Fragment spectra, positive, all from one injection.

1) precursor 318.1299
68.0499 0.15 (C4H6N+)
70.0655 0.21 (C4H8N+)
72.0811 0.05 (C4H10N+)
86.0605 1.00 (C4H8NO+)
86.0969 0.49 (C5H12N+)
87.1003 0.15
90.0555 0.04 (C3H8NO2+)
98.0606 0.09 (C5H8NO+)
101.0717 0.05 (C4H9N2O+)
120.0817 0.36 (C8H10N+)
132.1029 0.09 (C6H14NO2+)
133.1064 0.05
143.0827 0.11
143.1190 0.17 (C7H15N2O+)
144.1224 0.14
171.0780 0.05
177.1040 0.12
201.1252 0.04
Assignment: Ion formula probably C12H20N3O7+. Estimated probability 0.57. tR 2.2 min.
Chance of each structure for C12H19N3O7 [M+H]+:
NCC(=O)N1CC(O)CC1C(=O)NC(CCC(=O)O)C(=O)O (0.21)
O=C(O)CCC(NC(=O)CNC(=O)C1CC(O)CN1)C(=O)O (in silico) (0.04)
not listed (0.75)

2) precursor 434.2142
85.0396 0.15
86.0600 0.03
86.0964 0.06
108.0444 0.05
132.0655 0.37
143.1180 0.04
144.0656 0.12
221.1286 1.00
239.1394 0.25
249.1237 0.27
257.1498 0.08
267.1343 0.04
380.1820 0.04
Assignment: Formula candidates: C18H32N3O9+ (score 0.53, explains 91%). If right, neutral C18H31N3O9, [M+H]+. Assuming C18H32N3O9+: fragment formulas: 267.1343 C13H19N2O4+, 257.1498 C12H21N2O4+, 239.1394 C12H19N2O3+, 221.1286 C12H17N2O2+, 144.0656 C6H10NO3+, 132.0655 C5H10NO3+, 108.0444 C6H6NO+, 86.0964 C5H12N+, 85.0396 C3H5N2O+. tR 2.2 min.

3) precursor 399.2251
70.0651 1.00 (C4H8N+)
86.0964 0.08 (C5H12N+)
127.0866 0.28 (C6H11N2O+)
132.0656 0.18 (C5H10NO3+)
155.0816 0.12 (C7H11N2O2+)
229.1186 0.74 (C10H17N2O4+)
286.1404 0.09 (C12H20N3O5+)
Assignment: Ion formula probably C18H31N4O6+. Estimated probability 0.51. tR 2.2 min.

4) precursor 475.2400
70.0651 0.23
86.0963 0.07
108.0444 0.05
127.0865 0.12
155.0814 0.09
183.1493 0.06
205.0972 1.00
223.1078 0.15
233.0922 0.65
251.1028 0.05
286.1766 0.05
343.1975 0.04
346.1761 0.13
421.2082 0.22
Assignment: Precursor loses 3 H2O to 421.2082. Fragments with one fitting formula: 155.0814 C7H11N2O2+, 127.0865 C6H11N2O+, 108.0444 C6H6NO+, 86.0963 C5H12N+, 70.0651 C4H8N+. Commonly read as 70.0651 (proline immonium), though other structures fit. tR 2.3 min.

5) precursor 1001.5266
127.0868 0.14 (C6H11N2O+)
132.0656 0.35 (C5H10NO3+)
143.1178 0.16 (C7H15N2O+)
155.0817 0.10 (C7H11N2O2+)
171.0766 0.10 (C7H11N2O3+)
187.1079 0.11 (C8H15N2O3+)
229.1189 0.13
244.1299 0.18
257.1254 0.22
299.1749 0.11 (C18H23N2O2+)
325.1891 0.11 (C16H21N8+)
342.2148 0.60
370.2103 1.00 (C17H24N9O+)
414.2345 0.14
418.1941 0.25
501.2676 0.43
588.3007 0.11
725.3040 0.10 (C25H45N10O15+)
Assignment: Ion formula probably C42H73N12O16+. Another ion of the same compound would help confirm this. Estimated probability 0.72. tR 2.2 min.

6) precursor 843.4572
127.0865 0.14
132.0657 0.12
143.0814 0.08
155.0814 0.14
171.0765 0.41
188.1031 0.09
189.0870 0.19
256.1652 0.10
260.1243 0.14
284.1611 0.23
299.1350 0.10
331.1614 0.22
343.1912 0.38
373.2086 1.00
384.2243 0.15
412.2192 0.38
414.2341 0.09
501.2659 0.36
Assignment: Fragments with one fitting formula: 171.0765 C7H11N2O3+, 155.0814 C7H11N2O2+, 143.0814 C6H11N2O2+, 132.0657 C5H10NO3+, 127.0865 C6H11N2O+. tR 2.3 min.

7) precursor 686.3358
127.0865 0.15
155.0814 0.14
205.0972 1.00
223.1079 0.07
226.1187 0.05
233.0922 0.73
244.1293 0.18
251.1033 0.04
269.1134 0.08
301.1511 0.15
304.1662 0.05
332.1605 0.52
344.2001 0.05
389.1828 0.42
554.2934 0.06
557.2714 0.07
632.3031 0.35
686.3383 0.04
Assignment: Precursor loses 3 H2O to 632.3031. Fragments with one fitting formula: 155.0814 C7H11N2O2+, 127.0865 C6H11N2O+. tR 2.3 min.

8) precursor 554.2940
72.0807 0.12 (C4H10N+)
127.0865 1.00 (C6H11N2O+)
141.1022 0.12 (C7H13N2O+)
147.0765 0.05 (C5H11N2O3+)
155.0815 0.68 (C7H11N2O2+)
169.0972 0.20 (C8H13N2O2+)
169.1336 0.13 (C9H17N2O+)
226.1188 0.30 (C10H16N3O3+)
236.1396 0.16 (C12H18N3O2+)
244.1293 0.92 (C10H18N3O4+)
254.1500 0.09 (C12H20N3O3+)
283.1403 0.06 (C12H19N4O4+)
283.1772 0.07 (C13H23N4O3+)
301.1510 0.84 (C12H21N4O5+)
311.1717 0.16 (C14H23N4O4+)
337.1870 0.05
479.2599 0.13 (C22H35N6O6+)
554.2921 0.44 (C24H40N7O8+ precursor)
Assignment: Likely formula C24H39N7O8 ([M+H]+, ion C24H40N7O8+). Likely class: Polypeptides. Estimated probability 0.84. tR 2.3 min.
Chance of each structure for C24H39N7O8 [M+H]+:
CC(NC(=O)C1CCCN1C(=O)CNC(=O)C(NC(=O)C1CCCN1C(=O)CN)C(C)C)C(=O)NCC(=O)O (in silico) (0.13)
not listed (0.87)

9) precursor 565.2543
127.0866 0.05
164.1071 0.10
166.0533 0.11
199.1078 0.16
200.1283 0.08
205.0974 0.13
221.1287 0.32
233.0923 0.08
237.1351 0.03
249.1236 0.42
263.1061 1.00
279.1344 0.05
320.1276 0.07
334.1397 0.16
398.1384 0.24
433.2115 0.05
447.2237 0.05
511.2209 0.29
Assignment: Precursor loses 3 H2O to 511.2209. Fragments with one fitting formula: 164.1071 C10H14NO+. tR 2.2 min.

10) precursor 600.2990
86.0601 0.15 (C4H8NO+)
86.0964 0.12 (C5H12N+)
127.0867 0.26 (C6H11N2O+)
155.0817 0.11 (C7H11N2O2+)
189.0872 0.80 (C7H13N2O4+)
195.1494 0.43 (C11H19N2O+)
223.1447 0.17 (C12H19N2O2+)
224.1035 0.26 (C10H14N3O3+)
242.1140 0.24
281.1255 0.17 (C12H17N4O4+)
297.1565 0.09 (C13H21N4O4+)
299.1359 0.21 (C12H19N4O5+)
310.1771 0.11
366.2144 0.21 (C17H28N5O4+)
384.2250 0.88 (C17H30N5O5+)
394.2095 0.43 (C18H28N5O5+)
412.2201 1.00 (C18H30N5O6+)
600.3015 0.13 (C25H42N7O10+ precursor)
Assignment: Likely formula C25H41N7O10 ([M+H]+, ion C25H42N7O10+). A better scan would help confirm this. Estimated probability 0.72. tR 2.4 min.

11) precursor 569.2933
86.0600 0.11 (C4H8NO+)
86.0964 0.07 (C5H12N+)
127.0866 0.28 (C6H11N2O+)
132.0656 0.17 (C5H10NO3+)
143.0816 0.32 (C6H11N2O2+)
155.0816 0.16 (C7H11N2O2+)
171.0766 0.25 (C7H11N2O3+)
183.1495 0.06 (C10H19N2O+)
245.1136 1.00 (C10H17N2O5+)
250.1554 0.09 (C13H20N3O2+)
268.1662 0.05 (C13H22N3O3+)
297.1928 0.04
302.1354 0.41 (C12H20N3O6+)
325.1877 0.08 (C15H25N4O4+)
438.2352 0.03
569.2931 0.21 (C25H41N6O9+ precursor)
Assignment: Ion formula probably C25H41N6O9+. Estimated probability 0.65. tR 2.3 min.
Chance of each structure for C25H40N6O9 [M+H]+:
CC(C)CC(NC(=O)C1CCCN1C(=O)CN)C(=O)NCC(=O)N1CC(O)CC1C(=O)N1CC(O)CC1C(=O)O (in silico) (0.14)
not listed (0.86)

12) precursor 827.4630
127.0865 0.08 (C6H11N2O+)
141.1022 0.06 (C7H13N2O+)
155.0815 0.06 (C7H11N2O2+)
169.0971 0.11 (C8H13N2O2+)
189.0869 0.03
226.1188 0.08 (C10H16N3O3+)
244.1292 0.74 (C10H18N3O4+)
268.1659 0.05 (C13H22N3O3+)
301.1509 0.29 (C12H21N4O5+)
311.2082 0.09 (C15H27N4O3+)
339.2026 0.13
414.2348 1.00
485.2661 0.03
Assignment: Likely formula C18H31N5O6 ([2M+H]+, ion C36H63N10O12+). Likely class: Polypeptides. Another ion of the same compound would help confirm this. Estimated probability 0.87. tR 2.2 min.

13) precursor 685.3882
86.0964 0.26 (C5H12N+)
116.0708 0.06 (C5H10NO2+)
127.0867 0.68 (C6H11N2O+)
132.0656 0.03
155.0816 0.54 (C7H11N2O2+)
173.0923 0.11 (C7H13N2O3+)
189.1237 0.07 (C8H17N2O3+)
240.1712 0.14 (C12H22N3O2+)
242.1142 0.05
268.1662 0.30 (C13H22N3O3+)
286.1771 0.08
313.1514 0.07
343.1976 1.00
400.2281 0.04
554.2929 0.04
Assignment: Likely formula C15H26N4O5 ([2M+H]+, ion C30H53N8O10+). Another ion of the same compound would help confirm this. Estimated probability 0.88. tR 2.3 min.

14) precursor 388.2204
70.0651 0.17 (C4H8N+)
71.0684 0.04
72.0807 0.06 (C4H10N+)
75.0552 0.16 (C2H7N2O+)
86.0963 0.56 (C5H12N+)
90.0549 0.14 (C3H8NO2+)
101.0709 0.19 (C4H9N2O+)
127.0867 0.08 (C6H11N2O+)
129.0659 0.31 (C5H9N2O2+)
129.1023 0.11 (C6H13N2O+)
143.1180 1.00 (C7H15N2O+)
147.0766 0.29 (C5H11N2O3+)
155.0817 0.05 (C7H11N2O2+)
169.1339 0.04
171.1132 0.20 (C8H15N2O2+)
173.0925 0.05 (C7H13N2O3+)
218.1153 0.15
242.1507 0.05 (C11H20N3O3+)
Assignment: Ion formula probably C16H30N5O6+. A better scan would help confirm this. Estimated probability 0.69. tR 2.2 min.

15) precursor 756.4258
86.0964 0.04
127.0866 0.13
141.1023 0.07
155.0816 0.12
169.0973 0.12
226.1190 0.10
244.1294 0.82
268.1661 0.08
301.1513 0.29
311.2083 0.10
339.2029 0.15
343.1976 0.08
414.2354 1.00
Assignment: Fragments with one fitting formula: 169.0973 C8H13N2O2+, 155.0816 C7H11N2O2+, 141.1023 C7H13N2O+, 127.0866 C6H11N2O+. tR 2.3 min.

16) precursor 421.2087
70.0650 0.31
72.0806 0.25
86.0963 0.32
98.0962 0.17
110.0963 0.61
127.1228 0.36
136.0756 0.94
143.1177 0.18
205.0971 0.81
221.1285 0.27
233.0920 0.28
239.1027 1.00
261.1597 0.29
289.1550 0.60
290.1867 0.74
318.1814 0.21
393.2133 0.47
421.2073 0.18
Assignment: Formula candidates: C20H29N4O6+ (score 0.55, explains 100%). If right, neutral C20H28N4O6, [M+H]+. Assuming C20H29N4O6+: main product ions: 393.2133 C19H29N4O5+, 318.1814 C17H24N3O3+, 290.1867 C16H24N3O2+, 289.1550 C16H21N2O3+, 261.1597 C15H21N2O2+, 239.1027 C11H15N2O4+, 233.0920 C12H13N2O3+, 221.1285 C12H17N2O2+, 205.0971 C11H13N2O2+, 143.1177 C7H15N2O+, 136.0756 C8H10NO+, 127.1228 C7H15N2+, 110.0963 C7H12N+, 98.0962 C6H12N+, 86.0963 C5H12N+, 72.0806 C4H10N+, 70.0650 C4H8N+. Precursor loses CO to 393.2133. tR 2.3 min.

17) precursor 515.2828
70.0651 0.14 (C4H8N+)
72.0808 1.00 (C4H10N+)
116.0707 0.14 (C5H10NO2+)
129.1023 0.54 (C6H13N2O+)
132.0656 0.92 (C5H10NO3+)
155.1180 0.20 (C8H15N2O+)
157.0973 0.31 (C7H13N2O2+)
183.1131 0.17 (C9H15N2O2+)
203.1030 0.16 (C8H15N2O4+)
211.1444 0.12 (C11H19N2O2+)
215.1393 0.19 (C10H19N2O3+)
228.1348 0.12 (C10H18N3O3+)
244.1295 0.11 (C10H18N3O4+)
257.1612 0.36 (C11H21N4O3+)
285.1563 0.42 (C12H21N4O4+)
313.1876 0.12 (C14H25N4O4+)
356.2296 0.39 (C16H30N5O4+)
384.2249 0.36 (C17H30N5O5+)
Assignment: Ion formula probably C22H39N6O8+. A better scan would help confirm this. Estimated probability 0.75. tR 2.2 min.

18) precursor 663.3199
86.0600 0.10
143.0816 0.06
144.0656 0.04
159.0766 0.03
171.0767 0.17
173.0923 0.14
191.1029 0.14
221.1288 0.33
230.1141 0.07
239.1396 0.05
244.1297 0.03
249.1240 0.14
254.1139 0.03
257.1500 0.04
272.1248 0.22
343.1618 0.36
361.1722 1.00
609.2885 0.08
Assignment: Formula candidates: C27H47N6O13+ (score 0.58, explains 100%). If right, neutral C27H46N6O13, [M+H]+. Assuming C27H47N6O13+: fragment formulas: 609.2885 C27H41N6O10+, 361.1722 C14H25N4O7+, 343.1618 C14H23N4O6+, 272.1248 C11H18N3O5+, 249.1240 C13H17N2O3+, 239.1396 C12H19N2O3+, 230.1141 C9H16N3O4+, 221.1288 C12H17N2O2+, 191.1029 C7H15N2O4+, 173.0923 C7H13N2O3+, 171.0767 C7H11N2O3+, 143.0816 C6H11N2O2+, 86.0600 C4H8NO+. tR 2.4 min.

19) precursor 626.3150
127.0866 0.29 (C6H11N2O+)
132.0655 0.09 (C5H10NO3+)
155.0815 0.18 (C7H11N2O2+)
169.1337 0.20 (C9H17N2O+)
189.0871 0.06 (C7H13N2O4+)
229.1186 1.00 (C10H17N2O4+)
242.1138 0.08 (C10H16N3O4+)
286.1404 0.24
302.1352 0.12
313.1874 0.11 (C14H25N4O4+)
341.1823 0.06 (C15H25N4O5+)
352.1983 0.04 (C16H26N5O4+)
359.1566 0.04
370.2087 0.04
380.1938 0.07 (C17H26N5O5+)
398.2043 0.08 (C17H28N5O6+)
482.2599 0.06 (C22H36N5O7+)
626.3144 0.07 (C27H44N7O10+ precursor)
Assignment: Ion formula probably C27H44N7O10+. Another ion of the same compound would help confirm this. Estimated probability 0.66. tR 2.2 min.

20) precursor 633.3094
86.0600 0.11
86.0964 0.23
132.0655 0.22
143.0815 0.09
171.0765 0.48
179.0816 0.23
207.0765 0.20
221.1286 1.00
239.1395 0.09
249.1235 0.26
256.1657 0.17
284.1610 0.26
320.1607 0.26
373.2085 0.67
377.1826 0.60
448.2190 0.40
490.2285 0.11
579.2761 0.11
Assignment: Precursor loses 3 H2O to 579.2761. Fragments with one fitting formula: 171.0765 C7H11N2O3+, 143.0815 C6H11N2O2+, 132.0655 C5H10NO3+, 86.0964 C5H12N+, 86.0600 C4H8NO+. Commonly read as 86.0964 (leucine or isoleucine immonium), though other structures fit. tR 2.3 min.

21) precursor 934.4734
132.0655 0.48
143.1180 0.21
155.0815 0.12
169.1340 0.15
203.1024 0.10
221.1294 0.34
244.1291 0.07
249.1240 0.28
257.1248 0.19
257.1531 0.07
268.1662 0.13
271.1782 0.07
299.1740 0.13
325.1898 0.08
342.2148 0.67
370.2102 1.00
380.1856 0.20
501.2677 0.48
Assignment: Fragments with one fitting formula: 169.1340 C9H17N2O+, 155.0815 C7H11N2O2+, 143.1180 C7H15N2O+, 132.0655 C5H10NO3+. tR 2.2 min.

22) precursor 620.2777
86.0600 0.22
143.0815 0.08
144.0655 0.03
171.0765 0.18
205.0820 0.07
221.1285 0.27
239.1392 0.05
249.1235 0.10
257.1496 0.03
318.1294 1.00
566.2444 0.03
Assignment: Formula candidates: C25H42N5O13+ (score 0.14, explains 100%). Fragments with one fitting formula: 171.0765 C7H11N2O3+, 143.0815 C6H11N2O2+, 86.0600 C4H8NO+. tR 2.2 min.

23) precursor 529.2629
71.0685 0.10
72.0808 0.25 (C4H10N+)
86.0964 0.24 (C5H12N+)
127.0866 0.93 (C6H11N2O+)
128.0900 0.20
132.0656 0.16 (C5H10NO3+)
141.0659 0.07 (C6H9N2O2+)
155.0815 0.52 (C7H11N2O2+)
156.0847 0.10
159.0763 0.10 (C6H11N2O3+)
187.0713 0.12 (C7H11N2O4+)
187.1078 1.00 (C8H15N2O3+)
229.1185 0.53 (C10H17N2O4+)
230.1217 0.36
244.1296 0.55 (C10H18N3O4+)
286.1400 0.31 (C12H20N3O5+)
287.1431 0.29
343.1975 0.14
Assignment: Likely formula C22H36N6O9 ([M+H]+, ion C22H37N6O9+). Estimated probability 0.87. tR 2.2 min.
Chance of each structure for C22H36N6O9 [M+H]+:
CC(NC(=O)C1CCCN1C(=O)CNC(=O)C(NC(=O)C(CCC(=O)O)NC(=O)CN)C(C)C)C(=O)O (in silico) (0.14)
not listed (0.86)

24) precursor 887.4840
171.0758 0.11 (C7H11N2O3+)
173.0916 0.10 (C7H13N2O3+)
187.1071 0.11 (C8H15N2O3+)
191.1020 0.08 (C7H15N2O4+)
230.1131 0.04 (C9H16N3O4+)
244.1290 0.05 (C10H18N3O4+)
272.1239 0.15 (C11H18N3O5+)
343.1609 0.34
357.2126 0.04
361.1712 1.00
442.2296 0.08
513.2653 0.06
531.2767 0.31
Assignment: Ion formula probably C38H67N10O14+. Another ion of the same compound would help confirm this. Estimated probability 0.69. tR 2.3 min.

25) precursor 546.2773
141.1022 0.12 (C7H13N2O+)
164.1071 0.17 (C10H14NO+)
169.0972 0.19 (C8H13N2O2+)
200.1283 0.25 (C10H18NO3+)
205.0974 0.27 (C11H13N2O2+)
218.1392 0.08
221.1287 0.53 (C12H17N2O2+)
233.0924 0.17 (C12H13N2O3+)
244.1295 0.89 (C10H18N3O4+)
249.1237 1.00 (C13H17N2O3+)
267.1344 0.11 (C13H19N2O4+)
285.1452 0.15
301.1514 0.08
304.1298 0.13 (C15H18N3O4+)
379.1621 0.53 (C17H23N4O6+)
389.2190 0.08
417.2142 0.22
492.2449 0.53 (C21H32N8O6+•)
Assignment: Ion formula probably C24H36N9O6+. A better scan would help confirm this. Estimated probability 0.72. tR 2.3 min.

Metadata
Organism or sample type: Burkholderia
Acquired on: Orbitrap ID-X
Extract: butanol
Medium: 2S4G
Method: Orbitrap ID-X LC-MS/MS
Study: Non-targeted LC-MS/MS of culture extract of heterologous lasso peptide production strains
